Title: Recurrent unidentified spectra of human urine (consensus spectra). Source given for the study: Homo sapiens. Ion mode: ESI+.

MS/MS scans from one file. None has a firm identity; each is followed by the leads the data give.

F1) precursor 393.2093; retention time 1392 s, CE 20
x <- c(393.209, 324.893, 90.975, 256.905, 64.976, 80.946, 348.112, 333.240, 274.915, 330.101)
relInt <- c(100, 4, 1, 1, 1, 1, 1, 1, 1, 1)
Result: The ion is C16H34NaO9+. This ion alone may not settle the call.

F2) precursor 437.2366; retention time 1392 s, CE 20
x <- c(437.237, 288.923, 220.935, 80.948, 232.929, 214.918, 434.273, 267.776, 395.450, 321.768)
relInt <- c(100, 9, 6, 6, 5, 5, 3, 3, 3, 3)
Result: The ion is C18H38NaO10+. This ion alone may not settle the call.

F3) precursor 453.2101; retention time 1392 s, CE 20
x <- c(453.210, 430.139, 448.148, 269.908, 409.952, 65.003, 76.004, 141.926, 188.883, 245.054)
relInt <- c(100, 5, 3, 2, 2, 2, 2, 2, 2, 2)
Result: Tentative composition C18H38KO10+. This ion alone may not settle the call.

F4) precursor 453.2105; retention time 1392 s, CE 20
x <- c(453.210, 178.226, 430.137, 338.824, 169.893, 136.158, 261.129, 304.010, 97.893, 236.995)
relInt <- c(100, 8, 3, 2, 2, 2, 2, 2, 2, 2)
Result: Tentative composition C18H38KO10+. This ion alone may not settle the call.

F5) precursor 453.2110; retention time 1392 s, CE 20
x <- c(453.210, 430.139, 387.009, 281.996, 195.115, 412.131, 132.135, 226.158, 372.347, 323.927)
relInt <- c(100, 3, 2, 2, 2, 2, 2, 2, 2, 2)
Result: Tentative composition C18H38KO10+. This ion alone may not settle the call.

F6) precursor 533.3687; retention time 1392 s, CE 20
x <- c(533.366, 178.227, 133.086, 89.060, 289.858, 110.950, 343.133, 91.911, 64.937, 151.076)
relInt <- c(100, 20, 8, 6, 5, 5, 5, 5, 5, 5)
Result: Fragments with one fitting formula: 133.086 C6H13O3+, 89.060 C4H9O2+. No confident formula. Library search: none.

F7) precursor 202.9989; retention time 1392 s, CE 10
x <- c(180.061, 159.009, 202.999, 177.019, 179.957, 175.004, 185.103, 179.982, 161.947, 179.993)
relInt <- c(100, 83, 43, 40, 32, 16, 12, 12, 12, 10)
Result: Likely metal adduct ion. Confidence 0.57.

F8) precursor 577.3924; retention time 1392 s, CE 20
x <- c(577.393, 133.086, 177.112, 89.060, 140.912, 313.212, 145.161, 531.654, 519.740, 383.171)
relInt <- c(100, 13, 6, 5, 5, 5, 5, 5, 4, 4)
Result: Fragments with one fitting formula: 133.086 C6H13O3+, 89.060 C4H9O2+. No confident formula. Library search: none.
